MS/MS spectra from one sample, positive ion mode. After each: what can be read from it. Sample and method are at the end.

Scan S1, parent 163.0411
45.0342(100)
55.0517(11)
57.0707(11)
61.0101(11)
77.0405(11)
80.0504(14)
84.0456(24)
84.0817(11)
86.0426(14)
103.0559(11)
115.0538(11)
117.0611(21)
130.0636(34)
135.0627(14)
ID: Neutral losses: C3H2O3 to 77.0405. By mass alone: 84.0817 C5H10N+, 45.0342 C2H5O+. It comes off at 96 s.

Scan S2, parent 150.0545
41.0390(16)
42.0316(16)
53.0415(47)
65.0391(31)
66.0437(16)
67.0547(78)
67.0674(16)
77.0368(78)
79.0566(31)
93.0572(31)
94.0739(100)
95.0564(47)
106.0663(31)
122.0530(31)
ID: Composition C8H8NO2+; not identified further. Some main peaks are unassigned, so the spectrum may be mixed. It comes off at 89 s.

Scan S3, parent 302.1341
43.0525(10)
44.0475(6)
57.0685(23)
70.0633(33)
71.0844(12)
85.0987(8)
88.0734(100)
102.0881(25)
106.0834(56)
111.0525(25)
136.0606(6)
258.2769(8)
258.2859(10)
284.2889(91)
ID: By mass alone: 71.0844 C5H11+, 57.0685 C4H9+. The spectrum may be mixed. It comes off at 94 s.

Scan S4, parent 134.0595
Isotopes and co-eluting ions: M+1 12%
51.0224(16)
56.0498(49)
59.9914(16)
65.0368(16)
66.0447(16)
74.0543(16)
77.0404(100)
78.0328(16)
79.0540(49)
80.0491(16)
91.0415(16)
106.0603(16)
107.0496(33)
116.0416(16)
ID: Composition C8H8NO+; not identified further. Possibly formed in the source. It comes off at 93 s.

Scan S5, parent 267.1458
81.0455(100) <C4H5N2+>
95.0852(50) <C7H11+>
100.0736(50)
105.0355(50)
122.0685(100)
123.0798(100) <C8H11O+>
139.1035(50)
150.0590(50)
162.0499(100)
209.1361(50)
209.1483(50)
239.1491(50) <C11H19N4O2+ (CO lost)>
267.1439(100) <C12H19N4O3+ (precursor)>
ID: Ion formula probably C12H19N4O3+. This scan alone may not settle the call. Estimated probability 0.72. The spectrum may be mixed. It comes off at 89 s.

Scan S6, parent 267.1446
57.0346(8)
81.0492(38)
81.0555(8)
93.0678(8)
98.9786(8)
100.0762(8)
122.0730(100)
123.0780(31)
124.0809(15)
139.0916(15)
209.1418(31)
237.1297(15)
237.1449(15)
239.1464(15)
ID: Ion formula probably C12H19N4O3+. It comes off at 95 s.

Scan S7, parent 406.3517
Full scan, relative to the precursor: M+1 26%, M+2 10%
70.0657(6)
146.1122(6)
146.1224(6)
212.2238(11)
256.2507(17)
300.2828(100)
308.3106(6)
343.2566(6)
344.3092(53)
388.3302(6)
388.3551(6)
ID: Ion formula probably C22H48NO5+. This scan alone may not settle the call. It comes off at 93 s.

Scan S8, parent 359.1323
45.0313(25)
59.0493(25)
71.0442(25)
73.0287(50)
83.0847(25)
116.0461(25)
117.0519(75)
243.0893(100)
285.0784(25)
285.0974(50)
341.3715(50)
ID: By mass alone: 83.0847 C6H11+, 73.0287 C3H5O2+, 59.0493 C3H7O+. The spectrum may be mixed. It comes off at 95 s.

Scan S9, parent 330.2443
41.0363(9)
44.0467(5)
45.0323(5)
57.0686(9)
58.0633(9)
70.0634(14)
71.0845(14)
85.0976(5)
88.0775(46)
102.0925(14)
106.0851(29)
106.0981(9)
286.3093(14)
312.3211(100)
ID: By mass alone: 106.0981 C3H12N3O+, 106.0851 C4H12NO2+, 71.0845 C5H11+, 57.0686 C4H9+. The spectrum may be mixed. It comes off at 91 s.

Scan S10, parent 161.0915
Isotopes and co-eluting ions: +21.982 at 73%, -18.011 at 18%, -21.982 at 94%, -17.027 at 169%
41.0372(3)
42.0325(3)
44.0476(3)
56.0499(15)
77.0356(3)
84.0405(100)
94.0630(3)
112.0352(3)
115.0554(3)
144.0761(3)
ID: Composition C6H13N2O3+; not identified further. This ion alone may not settle the call. Some main peaks are unassigned, so the spectrum may be mixed. It comes off at 89 s.

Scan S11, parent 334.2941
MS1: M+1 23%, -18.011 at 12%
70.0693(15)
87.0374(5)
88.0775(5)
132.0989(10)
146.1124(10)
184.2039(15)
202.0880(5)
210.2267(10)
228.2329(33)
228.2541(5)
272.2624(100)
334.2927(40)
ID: Composition C18H40NO4+; not identified further. This scan alone may not settle the call. Some main peaks are unassigned, so the spectrum may be mixed. It comes off at 89 s.

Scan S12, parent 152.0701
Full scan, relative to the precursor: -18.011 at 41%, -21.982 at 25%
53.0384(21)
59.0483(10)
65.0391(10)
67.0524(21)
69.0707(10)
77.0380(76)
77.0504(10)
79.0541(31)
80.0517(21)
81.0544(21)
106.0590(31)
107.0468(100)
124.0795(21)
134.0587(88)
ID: Composition C8H10NO2+; not identified further. This scan alone may not settle the call. Some main peaks are unassigned, so the spectrum may be mixed. It comes off at 92 s.

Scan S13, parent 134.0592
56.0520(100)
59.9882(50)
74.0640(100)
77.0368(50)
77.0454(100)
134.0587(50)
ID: Composition C8H8NO+; not identified further. This scan alone may not settle the call. Some main peaks are unassigned, so the spectrum may be mixed. It comes off at 90 s.

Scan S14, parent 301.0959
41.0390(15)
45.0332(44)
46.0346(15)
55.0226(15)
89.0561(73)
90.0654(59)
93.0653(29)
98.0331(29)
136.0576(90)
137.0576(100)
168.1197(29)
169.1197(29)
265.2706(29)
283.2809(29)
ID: By mass alone: 45.0332 C2H5O+, 41.0390 C3H5+. The spectrum may be mixed. It comes off at 91 s.

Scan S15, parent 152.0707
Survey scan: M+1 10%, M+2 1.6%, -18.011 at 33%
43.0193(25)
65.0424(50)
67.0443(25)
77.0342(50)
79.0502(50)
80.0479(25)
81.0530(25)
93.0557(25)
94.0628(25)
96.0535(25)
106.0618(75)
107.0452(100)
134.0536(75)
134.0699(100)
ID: Ion formula probably C8H10NO2+. Some main peaks are unassigned, so the spectrum may be mixed. It comes off at 93 s.

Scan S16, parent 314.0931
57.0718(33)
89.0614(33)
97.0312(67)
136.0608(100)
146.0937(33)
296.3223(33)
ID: Ion formula probably C11H16N5O4S+. This scan alone may not settle the call. It comes off at 91 s.

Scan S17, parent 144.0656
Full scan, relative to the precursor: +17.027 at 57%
56.0487(61) <C3H6N+ (C3H4O3 lost)>
59.0547(15)
84.0430(100) <C4H6NO+ (C2H4O2 lost)>
115.0492(15)
115.0582(15)
128.0553(15)
142.0791(15)
ID: [M+H]+ of C6H9NO3; best candidate, uncertain: Methyl L-pyroglutamate, COC(=O)C1CCC(O)=N1. Estimated probability 0.51. It comes off at 93 s.
Structure candidates for C6H9NO3 [M+H]+, most likely first: 0.51 Methyl L-pyroglutamate, COC(=O)C1CCC(O)=N1; 0.49 none of these

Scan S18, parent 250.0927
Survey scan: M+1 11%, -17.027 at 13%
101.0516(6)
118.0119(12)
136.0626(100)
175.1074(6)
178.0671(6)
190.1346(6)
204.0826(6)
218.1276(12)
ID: C10H12N5O3+; most likely C10H11N5O3 as [M+H]+. No structure assigned. This scan alone may not settle the call. Estimated probability 0.79. It comes off at 88 s.
Structure candidates for C10H11N5O3 [M+H]+, most likely first: 0.09 Nc1ncnc2c1ncn2C1OC(CO)C=C1O; 0.05 Nc1ncnc2c1ncn2C1C=C(O)C(CO)O1 (in silico); 0.03 Nc1ncnc2c1ncn2C1OC(CO)C2OC21; 0.83 none of these

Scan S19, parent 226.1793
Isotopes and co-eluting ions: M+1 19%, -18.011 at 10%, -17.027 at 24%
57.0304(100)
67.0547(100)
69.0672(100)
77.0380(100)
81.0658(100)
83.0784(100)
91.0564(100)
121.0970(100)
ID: Ion formula probably C13H24NO2+. Some main peaks are unassigned, so the spectrum may be mixed. It comes off at 91 s.

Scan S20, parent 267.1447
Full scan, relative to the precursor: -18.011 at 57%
57.0686(24) <C4H9+>
72.0451(12) <C3H6NO+>
81.0430(24)
83.0515(12)
91.0537(24) <C7H7+>
110.0672(12)
122.0701(100) <C6H8N3+>
123.0735(24)
123.0813(24) <C8H11O+>
124.0795(12)
137.0921(12) <C4H13N2O3+>
139.1068(24)
150.0676(12)
209.1360(24)
ID: Ion formula probably C12H19N4O3+. This scan alone may not settle the call. Estimated probability 0.73. It comes off at 91 s.

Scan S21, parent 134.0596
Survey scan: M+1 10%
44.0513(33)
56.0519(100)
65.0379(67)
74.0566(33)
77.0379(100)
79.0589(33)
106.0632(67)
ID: Composition C8H8NO+; not identified further. This scan alone may not settle the call. It comes off at 94 s.

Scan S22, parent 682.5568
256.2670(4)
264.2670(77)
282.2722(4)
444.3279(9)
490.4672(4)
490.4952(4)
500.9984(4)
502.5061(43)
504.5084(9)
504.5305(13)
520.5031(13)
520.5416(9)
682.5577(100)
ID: Reads as inorganic or metal-containing ion. Estimated probability 0.80. It comes off at 87 s.

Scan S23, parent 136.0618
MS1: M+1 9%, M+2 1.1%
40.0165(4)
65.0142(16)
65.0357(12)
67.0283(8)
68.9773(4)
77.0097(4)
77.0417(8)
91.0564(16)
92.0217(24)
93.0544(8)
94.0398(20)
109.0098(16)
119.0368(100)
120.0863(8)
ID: Composition C5H6N5+; not identified further. This scan alone may not settle the call. It comes off at 92 s.

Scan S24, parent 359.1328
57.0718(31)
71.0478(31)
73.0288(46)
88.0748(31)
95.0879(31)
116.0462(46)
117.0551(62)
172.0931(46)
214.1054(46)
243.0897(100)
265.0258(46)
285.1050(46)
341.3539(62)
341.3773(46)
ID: By mass alone: 88.0748 C4H10NO+, 73.0288 C3H5O2+. The spectrum may be mixed. It comes off at 92 s.

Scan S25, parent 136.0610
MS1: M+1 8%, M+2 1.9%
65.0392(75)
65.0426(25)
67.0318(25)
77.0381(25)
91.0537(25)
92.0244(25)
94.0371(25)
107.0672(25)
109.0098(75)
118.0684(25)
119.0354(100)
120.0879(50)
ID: Neutral losses: NH3 to 119.0354. By mass alone: 91.0537 C7H7+, 77.0381 C6H5+. It comes off at 88 s.

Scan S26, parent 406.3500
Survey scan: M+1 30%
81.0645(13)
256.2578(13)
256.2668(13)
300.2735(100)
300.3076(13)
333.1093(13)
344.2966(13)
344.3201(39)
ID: Composition C22H48NO5+; not identified further. This scan alone may not settle the call. It comes off at 89 s.

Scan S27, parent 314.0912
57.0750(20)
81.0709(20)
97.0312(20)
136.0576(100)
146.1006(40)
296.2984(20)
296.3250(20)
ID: By mass alone: 81.0709 C6H9+. The spectrum may be mixed. It comes off at 88 s.

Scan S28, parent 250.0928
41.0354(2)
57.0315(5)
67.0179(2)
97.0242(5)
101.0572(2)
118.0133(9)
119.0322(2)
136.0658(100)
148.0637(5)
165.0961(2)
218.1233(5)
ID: Composition C10H12N5O3+; not identified further. This scan alone may not settle the call. Some main peaks are unassigned, so the spectrum may be mixed. It comes off at 91 s.

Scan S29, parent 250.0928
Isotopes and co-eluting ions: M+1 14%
67.0189(5) <C4H3O+>
97.0296(4)
118.0162(12)
119.0351(4)
136.0606(100) <C5H6N5+>
190.1342(4)
218.1271(5)
ID: C10H12N5O3+; most likely C10H11N5O3 as [M+H]+. No structure assigned. Estimated probability 0.82. It comes off at 95 s.
Structure candidates for C10H11N5O3 [M+H]+, most likely first: 0.12 Nc1ncnc2c1ncn2C1C=C(O)C(CO)O1 (in silico); 0.08 Nc1ncnc2c1ncn2C1OC(CO)C=C1O; 0.04 Nc1ncnc2c1ncn2C1OC(CO)C2OC21; 0.76 none of these

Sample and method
Species: Homo sapiens
Instrument: ABI Sciex 6600 TripleTOF
Study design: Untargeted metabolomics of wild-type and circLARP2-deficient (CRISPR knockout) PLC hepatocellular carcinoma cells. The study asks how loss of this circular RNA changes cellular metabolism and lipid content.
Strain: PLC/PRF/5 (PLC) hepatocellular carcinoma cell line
Material: Cultured cells
Genotype: circLARP2 knockout
Run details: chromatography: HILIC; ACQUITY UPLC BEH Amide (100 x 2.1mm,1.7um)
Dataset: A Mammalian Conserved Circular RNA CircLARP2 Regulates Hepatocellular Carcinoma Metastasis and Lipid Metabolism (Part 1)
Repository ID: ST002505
